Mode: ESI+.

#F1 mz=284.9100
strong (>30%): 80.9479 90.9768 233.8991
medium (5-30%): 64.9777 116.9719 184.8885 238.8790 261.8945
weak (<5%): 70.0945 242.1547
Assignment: Likely inorganic or metal-containing ion. Eluted at 5.9 min.

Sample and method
Instrument: Q Exactive
Run type: blank
Study: ONR Primary - Rat - fecal
Keywords: ONR, Stool, metabolomics, sleep, GNPS
Accession: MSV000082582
